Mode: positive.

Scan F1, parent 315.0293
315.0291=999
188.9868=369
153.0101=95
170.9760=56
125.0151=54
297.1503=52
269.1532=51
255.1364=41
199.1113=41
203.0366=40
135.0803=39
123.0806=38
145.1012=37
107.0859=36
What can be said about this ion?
Likely formula C13H12Cl2N2O3 ([M+H]+, ion C13H13Cl2N2O3+). Likely class: Benzene and substituted derivatives. This scan alone may not settle the call. RT 5.4 min.
Ranked candidates for C13H12Cl2N2O3 [M+H]+: 16% O=C(CO)OC(Cn1ccnc1)c1ccc(Cl)cc1Cl (in silico) | 7% 2-[1-(2,4-dichlorophenyl)-2-imidazol-1-ylethoxy]acetic acid, O=C(O)COC(Cn1ccnc1)c1ccc(Cl)cc1Cl | 77% not listed

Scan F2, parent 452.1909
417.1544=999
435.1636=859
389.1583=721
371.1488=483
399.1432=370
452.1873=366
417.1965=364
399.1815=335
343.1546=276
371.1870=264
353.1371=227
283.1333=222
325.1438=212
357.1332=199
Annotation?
Mass differences fit H2O + NH3 to 417.1544. Likely formula C22H26O9 ([M+NH4]+, ion C22H30NO9+). This scan alone may not settle the call. RT 5.5 min.

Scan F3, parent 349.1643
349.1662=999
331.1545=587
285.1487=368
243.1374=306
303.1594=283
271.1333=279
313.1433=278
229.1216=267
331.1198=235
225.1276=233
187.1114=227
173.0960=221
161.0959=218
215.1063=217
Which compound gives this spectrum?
Mass differences fit H2O to 331.1545, 2 H2O to 313.1433, CH2O2 to 303.1594, CH2O2 + H2O to 285.1487. Main product ions: 331.1545 C19H23O5+, 285.1487 C18H21O3+. Likely formula C19H24O6 ([M+H]+, ion C19H25O6+). RT 5.5 min.

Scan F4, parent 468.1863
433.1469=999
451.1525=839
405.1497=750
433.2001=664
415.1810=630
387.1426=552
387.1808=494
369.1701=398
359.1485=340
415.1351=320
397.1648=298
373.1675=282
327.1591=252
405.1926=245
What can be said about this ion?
Tentative composition C22H30NO10+. RT 5.5 min.

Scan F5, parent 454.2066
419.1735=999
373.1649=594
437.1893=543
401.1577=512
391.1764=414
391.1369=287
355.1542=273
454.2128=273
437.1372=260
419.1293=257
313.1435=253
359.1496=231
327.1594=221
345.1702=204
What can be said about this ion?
Likely formula C22H28O9 ([M+NH4]+, ion C22H32NO9+). Likely class: Prenol lipids. RT 5.6 min.

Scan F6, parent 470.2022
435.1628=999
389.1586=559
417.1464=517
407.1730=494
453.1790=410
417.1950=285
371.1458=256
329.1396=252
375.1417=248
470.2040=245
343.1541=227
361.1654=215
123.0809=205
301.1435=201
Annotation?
Likely formula C22H28O10 ([M+NH4]+, ion C22H32NO10+). RT 5.6 min.

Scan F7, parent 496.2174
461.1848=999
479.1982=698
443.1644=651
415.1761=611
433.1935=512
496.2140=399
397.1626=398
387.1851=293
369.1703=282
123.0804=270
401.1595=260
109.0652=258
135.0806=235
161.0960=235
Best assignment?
The ion is C24H34NO10+. RT 5.6 min.

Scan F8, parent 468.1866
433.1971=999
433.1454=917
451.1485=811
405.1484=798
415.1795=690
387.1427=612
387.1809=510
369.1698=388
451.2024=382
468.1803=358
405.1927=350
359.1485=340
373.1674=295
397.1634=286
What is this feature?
Tentative composition C22H30NO10+. This scan alone may not settle the call. RT 5.6 min.

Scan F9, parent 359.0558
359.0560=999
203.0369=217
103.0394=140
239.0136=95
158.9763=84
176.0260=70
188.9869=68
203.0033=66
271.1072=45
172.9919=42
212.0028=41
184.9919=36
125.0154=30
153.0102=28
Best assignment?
Likely formula C15H16Cl2N2O4 ([M+H]+, ion C15H17Cl2N2O4+). RT 5.6 min.

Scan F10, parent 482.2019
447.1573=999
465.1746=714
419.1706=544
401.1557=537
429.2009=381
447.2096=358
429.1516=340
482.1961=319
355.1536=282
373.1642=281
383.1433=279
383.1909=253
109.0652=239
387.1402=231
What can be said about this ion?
Main product ions: 419.1706 C22H27O8+, 373.1642 C21H25O6+, 355.1536 C21H23O5+. The ion is C23H32NO10+. RT 5.7 min.

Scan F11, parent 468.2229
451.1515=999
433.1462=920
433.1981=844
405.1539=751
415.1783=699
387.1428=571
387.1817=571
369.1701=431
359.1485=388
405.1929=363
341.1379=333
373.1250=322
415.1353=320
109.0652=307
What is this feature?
The ion is C23H34NO9+. This scan alone may not settle the call. RT 5.7 min.

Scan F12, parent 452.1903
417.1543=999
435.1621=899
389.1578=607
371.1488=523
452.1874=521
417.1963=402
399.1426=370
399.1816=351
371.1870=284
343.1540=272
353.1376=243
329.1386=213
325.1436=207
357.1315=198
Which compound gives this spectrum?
Mass differences fit H2O + NH3 to 417.1543. RT 5.7 min.

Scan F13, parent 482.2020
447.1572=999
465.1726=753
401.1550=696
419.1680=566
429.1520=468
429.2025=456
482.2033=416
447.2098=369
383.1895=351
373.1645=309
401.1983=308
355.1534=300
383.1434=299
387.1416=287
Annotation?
Likely formula C23H28O10 ([M+NH4]+, ion C23H32NO10+). RT 5.8 min.

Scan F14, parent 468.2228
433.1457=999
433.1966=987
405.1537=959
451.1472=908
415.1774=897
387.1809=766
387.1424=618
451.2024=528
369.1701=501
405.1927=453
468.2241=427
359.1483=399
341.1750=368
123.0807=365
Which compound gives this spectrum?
Fragment formulas: 415.1774 C23H27O7+, 387.1809 C22H27O6+, 369.1701 C22H25O5+. Likely formula C23H30O9 ([M+NH4]+, ion C23H34NO9+). RT 5.8 min.

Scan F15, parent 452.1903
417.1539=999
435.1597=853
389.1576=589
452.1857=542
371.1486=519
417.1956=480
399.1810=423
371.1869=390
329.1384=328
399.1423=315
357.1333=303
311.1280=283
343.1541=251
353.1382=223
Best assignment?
Mass differences fit H2O + NH3 to 417.1539. RT 5.8 min.

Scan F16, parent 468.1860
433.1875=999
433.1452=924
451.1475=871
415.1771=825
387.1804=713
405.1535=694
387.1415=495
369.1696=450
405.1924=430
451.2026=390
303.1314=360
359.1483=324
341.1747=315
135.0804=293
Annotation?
Tentative composition C22H30NO10+. RT 5.8 min.

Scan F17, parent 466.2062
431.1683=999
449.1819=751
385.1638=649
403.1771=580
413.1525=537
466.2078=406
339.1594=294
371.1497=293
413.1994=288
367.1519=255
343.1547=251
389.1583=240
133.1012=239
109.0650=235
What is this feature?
Mass differences fit NH3 to 449.1819. Fragment formulas: 449.1819 C23H29O9+, 403.1771 C22H27O7+, 371.1497 C21H23O6+, 339.1594 C21H23O4+. Likely formula C23H28O9 ([M+NH4]+, ion C23H32NO9+). RT 5.8 min.

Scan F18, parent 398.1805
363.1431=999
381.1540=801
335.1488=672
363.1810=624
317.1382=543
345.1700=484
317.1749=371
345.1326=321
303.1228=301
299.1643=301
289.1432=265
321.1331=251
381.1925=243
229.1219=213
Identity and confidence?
Likely formula C19H24O8 ([M+NH4]+, ion C19H28NO8+). RT 5.9 min.

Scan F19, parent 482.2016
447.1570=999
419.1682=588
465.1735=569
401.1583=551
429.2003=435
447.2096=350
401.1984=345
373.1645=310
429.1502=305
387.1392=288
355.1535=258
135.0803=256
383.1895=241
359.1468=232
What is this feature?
Assigned ions: 373.1645 C21H25O6+, 355.1535 C21H23O5+. The ion is C23H32NO10+. RT 5.9 min.

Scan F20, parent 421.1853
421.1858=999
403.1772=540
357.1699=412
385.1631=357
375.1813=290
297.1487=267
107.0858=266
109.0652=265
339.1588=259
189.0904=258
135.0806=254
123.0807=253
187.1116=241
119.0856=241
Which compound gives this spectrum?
Mass differences fit H2O to 403.1772, CH2O2 to 375.1813, CH2O2 + H2O to 357.1699. Likely formula C22H28O8 ([M+H]+, ion C22H29O8+). RT 5.9 min.
Ranked candidates for C22H28O8 [M+H]+: 10% CC1CC12C(=O)C1=C(C(=O)C2O)C2(C)CCCC(C)(CC(=O)O)C2C(O)C1OC=O | 90% not listed

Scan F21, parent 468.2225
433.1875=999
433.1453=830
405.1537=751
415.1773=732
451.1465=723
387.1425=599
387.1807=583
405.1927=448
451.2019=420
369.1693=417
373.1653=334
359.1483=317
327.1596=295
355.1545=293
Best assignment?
Mass differences fit H2O + NH3 to 433.1875. Likely formula C23H30O9 ([M+NH4]+, ion C23H34NO9+). This scan alone may not settle the call. RT 5.9 min.

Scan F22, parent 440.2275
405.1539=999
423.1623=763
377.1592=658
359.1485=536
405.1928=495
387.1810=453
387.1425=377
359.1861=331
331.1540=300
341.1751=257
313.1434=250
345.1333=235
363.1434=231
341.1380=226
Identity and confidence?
Mass differences fit H2O + NH3 to 405.1928. Likely formula C22H30O8 ([M+NH4]+, ion C22H34NO8+). RT 5.9 min.

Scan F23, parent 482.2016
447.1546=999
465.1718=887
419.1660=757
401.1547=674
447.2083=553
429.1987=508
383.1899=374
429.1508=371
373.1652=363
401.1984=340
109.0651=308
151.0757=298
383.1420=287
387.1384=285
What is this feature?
The ion is C23H32NO10+. RT 6.0 min.

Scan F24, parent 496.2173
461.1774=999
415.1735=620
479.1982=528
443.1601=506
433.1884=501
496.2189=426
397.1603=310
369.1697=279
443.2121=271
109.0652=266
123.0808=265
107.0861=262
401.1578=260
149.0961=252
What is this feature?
Likely formula C24H30O10 ([M+NH4]+, ion C24H34NO10+). RT 6.0 min.

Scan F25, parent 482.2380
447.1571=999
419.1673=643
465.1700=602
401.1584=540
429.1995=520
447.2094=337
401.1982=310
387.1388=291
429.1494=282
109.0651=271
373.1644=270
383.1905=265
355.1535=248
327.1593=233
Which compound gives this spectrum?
The ion is C24H36NO9+. RT 6.0 min.

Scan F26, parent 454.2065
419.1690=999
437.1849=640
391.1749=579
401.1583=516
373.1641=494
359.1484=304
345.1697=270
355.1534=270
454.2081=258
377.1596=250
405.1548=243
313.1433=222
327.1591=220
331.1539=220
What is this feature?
Likely formula C22H28O9 ([M+NH4]+, ion C22H32NO9+). Likely class: Prenol lipids. RT 6.0 min.

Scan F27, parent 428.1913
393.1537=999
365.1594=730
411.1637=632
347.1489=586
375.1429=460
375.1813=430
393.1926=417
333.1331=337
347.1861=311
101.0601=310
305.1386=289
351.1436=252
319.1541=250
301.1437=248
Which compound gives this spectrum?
Likely formula C20H26O9 ([M+NH4]+, ion C20H30NO9+). RT 6.0 min.

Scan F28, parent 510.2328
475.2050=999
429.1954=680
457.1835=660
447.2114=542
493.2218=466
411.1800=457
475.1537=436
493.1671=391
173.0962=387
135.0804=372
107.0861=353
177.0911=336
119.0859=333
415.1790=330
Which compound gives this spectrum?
The ion is C25H36NO10+. RT 6.0 min.

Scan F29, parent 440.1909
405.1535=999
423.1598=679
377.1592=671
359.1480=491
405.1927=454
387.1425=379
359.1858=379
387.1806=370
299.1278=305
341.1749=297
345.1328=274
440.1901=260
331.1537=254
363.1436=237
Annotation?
Likely formula C21H26O9 ([M+NH4]+, ion C21H30NO9+). RT 6.0 min.

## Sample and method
Source given for the study: environmental samples
Instrument: Q Exactive
Preparation in this study: Seawater solid-phase extraction on PPL cartridges, analysed by untargeted LC-MS/MS on a Q Exactive.
Study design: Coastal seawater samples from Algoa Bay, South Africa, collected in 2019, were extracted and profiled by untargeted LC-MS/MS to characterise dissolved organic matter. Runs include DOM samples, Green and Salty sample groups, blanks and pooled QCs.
Extract: PPL solid-phase extraction
Material: coastal sea water DOM
Dataset: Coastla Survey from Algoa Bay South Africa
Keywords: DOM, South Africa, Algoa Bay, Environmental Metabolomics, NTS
